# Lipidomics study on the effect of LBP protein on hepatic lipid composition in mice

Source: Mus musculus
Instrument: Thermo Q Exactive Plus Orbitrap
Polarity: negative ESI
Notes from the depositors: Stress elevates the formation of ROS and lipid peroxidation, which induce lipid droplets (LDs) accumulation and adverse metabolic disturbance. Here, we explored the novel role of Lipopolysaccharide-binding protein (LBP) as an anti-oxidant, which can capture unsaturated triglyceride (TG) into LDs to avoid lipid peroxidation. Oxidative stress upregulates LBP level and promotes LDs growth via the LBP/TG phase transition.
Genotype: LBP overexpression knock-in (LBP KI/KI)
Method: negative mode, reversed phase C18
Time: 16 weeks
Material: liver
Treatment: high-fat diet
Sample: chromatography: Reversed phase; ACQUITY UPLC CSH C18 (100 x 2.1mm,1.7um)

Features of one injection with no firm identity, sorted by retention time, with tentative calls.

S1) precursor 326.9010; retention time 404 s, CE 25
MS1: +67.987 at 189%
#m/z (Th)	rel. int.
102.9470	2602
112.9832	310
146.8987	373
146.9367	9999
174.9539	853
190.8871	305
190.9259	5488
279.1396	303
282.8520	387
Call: Likely inorganic or metal-containing ion. Estimated probability 0.80.

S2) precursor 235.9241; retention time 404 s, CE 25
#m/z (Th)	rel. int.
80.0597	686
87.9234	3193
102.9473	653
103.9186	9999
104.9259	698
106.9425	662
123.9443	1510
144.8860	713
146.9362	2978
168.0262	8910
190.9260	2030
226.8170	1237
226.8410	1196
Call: Likely inorganic or metal-containing ion. Estimated probability 0.80.

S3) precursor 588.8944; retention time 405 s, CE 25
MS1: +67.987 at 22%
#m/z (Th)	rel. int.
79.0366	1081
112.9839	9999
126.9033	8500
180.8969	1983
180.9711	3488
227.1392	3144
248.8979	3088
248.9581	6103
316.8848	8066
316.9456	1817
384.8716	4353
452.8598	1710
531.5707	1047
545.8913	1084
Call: Likely inorganic or metal-containing ion. Estimated probability 0.80.

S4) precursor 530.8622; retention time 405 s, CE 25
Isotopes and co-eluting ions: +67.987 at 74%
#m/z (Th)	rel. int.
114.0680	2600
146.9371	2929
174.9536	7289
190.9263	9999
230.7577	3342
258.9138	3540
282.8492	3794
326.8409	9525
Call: Likely inorganic or metal-containing ion. Estimated probability 0.80.

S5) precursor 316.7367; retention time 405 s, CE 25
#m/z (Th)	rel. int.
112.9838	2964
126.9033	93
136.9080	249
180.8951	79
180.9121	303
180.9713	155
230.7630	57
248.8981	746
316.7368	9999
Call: Likely inorganic or metal-containing ion. Estimated probability 0.80. The spectrum may be mixed.

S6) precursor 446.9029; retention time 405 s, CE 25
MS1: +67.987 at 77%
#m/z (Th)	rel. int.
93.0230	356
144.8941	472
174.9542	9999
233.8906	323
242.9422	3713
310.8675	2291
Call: Likely inorganic or metal-containing ion. Estimated probability 0.80.

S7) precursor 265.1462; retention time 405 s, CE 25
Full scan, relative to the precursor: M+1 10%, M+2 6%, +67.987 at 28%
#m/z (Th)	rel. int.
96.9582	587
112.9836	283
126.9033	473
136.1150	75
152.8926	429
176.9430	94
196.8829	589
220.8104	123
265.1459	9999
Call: Likely inorganic or metal-containing ion. Estimated probability 0.80.

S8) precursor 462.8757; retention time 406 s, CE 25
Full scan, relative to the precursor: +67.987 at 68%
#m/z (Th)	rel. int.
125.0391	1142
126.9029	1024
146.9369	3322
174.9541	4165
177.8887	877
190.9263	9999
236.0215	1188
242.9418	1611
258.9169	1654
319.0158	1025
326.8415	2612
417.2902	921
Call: Likely inorganic or metal-containing ion. Estimated probability 0.80.
